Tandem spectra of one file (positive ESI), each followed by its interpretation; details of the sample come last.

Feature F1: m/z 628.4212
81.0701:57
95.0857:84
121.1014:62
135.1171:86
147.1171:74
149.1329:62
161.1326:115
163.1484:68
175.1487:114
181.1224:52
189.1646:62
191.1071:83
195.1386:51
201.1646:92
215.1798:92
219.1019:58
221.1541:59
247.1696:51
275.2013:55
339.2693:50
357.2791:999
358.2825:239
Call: Tentative composition C37H58NO7+. Observed at 6.1 min.
Fragment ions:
- m/z 357.2791 C24H37O2+
- m/z 339.2693 C24H35O+
- m/z 275.2013 C18H27O2+
- m/z 247.1696 C16H23O2+
- m/z 221.1541 C14H21O2+
- m/z 219.1019 C13H15O3+
- m/z 215.1798 C16H23+
- m/z 201.1646 C15H21+
- m/z 195.1386 C12H19O2+
- m/z 191.1071 C12H15O2+
- m/z 189.1646 C14H21+
- m/z 181.1224 C11H17O2+
- m/z 175.1487 C13H19+
- m/z 163.1484 C12H19+
- m/z 161.1326 C12H17+
- m/z 149.1329 C11H17+
- m/z 147.1171 C11H15+
- m/z 135.1171 C10H15+
- m/z 121.1014 C9H13+
- m/z 95.0857 C7H11+
- m/z 81.0701 C6H9+

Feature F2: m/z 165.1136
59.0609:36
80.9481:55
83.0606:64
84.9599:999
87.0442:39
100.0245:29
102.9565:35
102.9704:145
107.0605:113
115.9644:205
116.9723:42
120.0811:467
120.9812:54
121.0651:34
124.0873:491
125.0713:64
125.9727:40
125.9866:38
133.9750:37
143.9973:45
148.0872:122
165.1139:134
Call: Tentative composition C8H13N4+. Much of the strong signal is not assigned to this ion. Observed at 8.4 min.

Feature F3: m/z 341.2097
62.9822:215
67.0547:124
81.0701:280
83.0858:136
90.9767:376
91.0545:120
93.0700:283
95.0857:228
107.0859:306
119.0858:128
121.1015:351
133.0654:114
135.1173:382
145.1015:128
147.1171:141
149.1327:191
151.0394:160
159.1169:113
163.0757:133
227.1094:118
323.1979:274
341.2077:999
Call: By mass alone: 159.1169 C12H15+, 149.1327 C11H17+, 147.1171 C11H15+, 145.1015 C11H13+, 135.1173 C10H15+, 121.1015 C9H13+, 119.0858 C9H11+, 107.0859 C8H11+, 95.0857 C7H11+, 93.0700 C7H9+, 91.0545 C7H7+, 83.0858 C6H11+, 81.0701 C6H9+, 67.0547 C5H7+. Often a marker: 91.0545 (benzyl or tropylium); isomers are possible. No formula scored well. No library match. Observed at 5.4 min.

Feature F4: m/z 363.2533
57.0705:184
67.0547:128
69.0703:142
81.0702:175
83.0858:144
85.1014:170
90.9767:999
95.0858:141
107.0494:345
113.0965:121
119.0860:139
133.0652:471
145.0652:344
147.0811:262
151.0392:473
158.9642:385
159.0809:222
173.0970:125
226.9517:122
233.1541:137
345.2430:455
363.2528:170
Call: Ion C22H35O4+, likely [M+H]+ of C22H34O4; structure open. Observed at 5.5 min.
Structure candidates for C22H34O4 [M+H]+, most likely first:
- 2-hydroxy-6-(12-oxopentadecyl)benzoic acid, CCCC(=O)CCCCCCCCCCCc1cccc(O)c1C(=O)O (0.13)
- 6-((Z)-14-hydroxypentadec-8-en-1-yl)salicylic acid, CC(O)CCCCC=CCCCCCCCc1cccc(O)c1C(=O)O (0.08)
- CCCCCCC(=O)CCCCCCCCc1cccc(O)c1C(=O)O (in silico) (0.05)
- something else (0.74)
Fragment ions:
- m/z 363.2528 C22H35O4+ precursor
- m/z 345.2430 C22H33O3+
- m/z 233.1541 C15H21O2+
- m/z 173.0970 C12H13O+
- m/z 159.0809 C11H11O+
- m/z 151.0392 C8H7O3+
- m/z 147.0811 C10H11O+
- m/z 145.0652 C10H9O+
- m/z 133.0652 C9H9O+
- m/z 119.0860 C9H11+
- m/z 113.0965 C7H13O+
- m/z 107.0494 C7H7O+
- m/z 95.0858 C7H11+
- m/z 85.1014 C6H13+
- m/z 83.0858 C6H11+
- m/z 81.0702 C6H9+
- m/z 69.0703 C5H9+
- m/z 67.0547 C5H7+
- m/z 57.0705 C4H9+

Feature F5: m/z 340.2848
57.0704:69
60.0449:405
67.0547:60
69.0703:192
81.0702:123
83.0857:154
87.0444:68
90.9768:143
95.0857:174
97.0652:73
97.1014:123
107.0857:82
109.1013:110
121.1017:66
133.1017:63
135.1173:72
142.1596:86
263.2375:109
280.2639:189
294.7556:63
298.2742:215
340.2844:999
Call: Ion C20H38NO3+, likely [M+H]+ of C20H37NO3; structure open. Likely class: Fatty Acyls. Observed at 6.1 min.
Fragment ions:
- m/z 340.2844 C20H38NO3+ precursor
- m/z 298.2742 C18H36NO2+
- m/z 280.2639 C18H34NO+
- m/z 263.2375 C18H31O+
- m/z 142.1596 C9H20N+
- m/z 135.1173 C10H15+
- m/z 133.1017 C10H13+
- m/z 121.1017 C9H13+
- m/z 109.1013 C8H13+
- m/z 107.0857 C8H11+
- m/z 97.1014 C7H13+
- m/z 97.0652 C6H9O+
- m/z 95.0857 C7H11+
- m/z 87.0444 C4H7O2+
- m/z 83.0857 C6H11+
- m/z 81.0702 C6H9+
- m/z 69.0703 C5H9+
- m/z 67.0547 C5H7+
- m/z 60.0449 C2H6NO+
- m/z 57.0704 C4H9+

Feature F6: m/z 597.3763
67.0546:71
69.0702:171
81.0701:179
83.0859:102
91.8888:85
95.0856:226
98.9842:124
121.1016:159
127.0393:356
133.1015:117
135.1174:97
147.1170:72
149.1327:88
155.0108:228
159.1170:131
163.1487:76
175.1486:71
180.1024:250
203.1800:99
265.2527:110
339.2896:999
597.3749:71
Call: By mass alone: 163.1487 C12H19+, 159.1170 C12H15+, 149.1327 C11H17+, 147.1170 C11H15+, 135.1174 C10H15+, 133.1015 C10H13+, 127.0393 C6H7O3+, 121.1016 C9H13+, 95.0856 C7H11+, 83.0859 C6H11+, 81.0701 C6H9+, 69.0702 C5H9+, 67.0546 C5H7+. Ranked ion formulas (unconfirmed): C34H54NaO7+ (score 0.30, explains 90%). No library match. Observed at 5.5 min.

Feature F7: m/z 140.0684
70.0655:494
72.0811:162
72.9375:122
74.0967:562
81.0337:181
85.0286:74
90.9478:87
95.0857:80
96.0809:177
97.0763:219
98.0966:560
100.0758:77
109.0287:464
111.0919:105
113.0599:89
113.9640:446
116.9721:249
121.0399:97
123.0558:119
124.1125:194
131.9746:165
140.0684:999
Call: By mass alone: 100.0758 C5H10NO+, 72.0811 C4H10N+, 70.0655 C4H8N+. Often a marker: 70.0655 (proline immonium); isomers are possible. No formula scored well. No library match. Observed at 5.3 min.

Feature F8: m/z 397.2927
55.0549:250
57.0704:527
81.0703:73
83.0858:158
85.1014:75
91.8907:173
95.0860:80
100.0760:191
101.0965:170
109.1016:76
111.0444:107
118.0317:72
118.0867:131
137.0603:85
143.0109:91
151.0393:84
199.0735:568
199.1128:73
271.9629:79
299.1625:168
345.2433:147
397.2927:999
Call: By mass alone: 137.0603 C8H9O2+, 118.0867 C5H12NO2+, 111.0444 C6H7O2+, 109.1016 C8H13+, 101.0965 C6H13O+, 100.0760 C5H10NO+, 95.0860 C7H11+, 85.1014 C6H13+, 83.0858 C6H11+, 81.0703 C6H9+, 57.0704 C4H9+, 55.0549 C4H7+. No formula scored well. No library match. Observed at 5.5 min.

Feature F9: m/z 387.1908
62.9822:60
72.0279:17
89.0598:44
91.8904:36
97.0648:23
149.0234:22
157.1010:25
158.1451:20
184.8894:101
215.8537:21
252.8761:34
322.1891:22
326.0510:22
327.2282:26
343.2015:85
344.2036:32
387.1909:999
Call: Precursor loses CO2 to 343.2015. By mass alone: 97.0648 C6H9O+, 89.0598 C4H9O2+. Often a marker: 89.0598 (polyethylene glycol unit); isomers are possible. No formula scored well. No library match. Observed at 6.6 min.

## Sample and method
Species: Homo sapiens
Mass spectrometer: Q Exactive
Preparation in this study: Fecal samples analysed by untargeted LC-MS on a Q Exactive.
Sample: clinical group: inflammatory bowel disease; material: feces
Dataset: IBD Stool Samples Metabolomics
Keywords: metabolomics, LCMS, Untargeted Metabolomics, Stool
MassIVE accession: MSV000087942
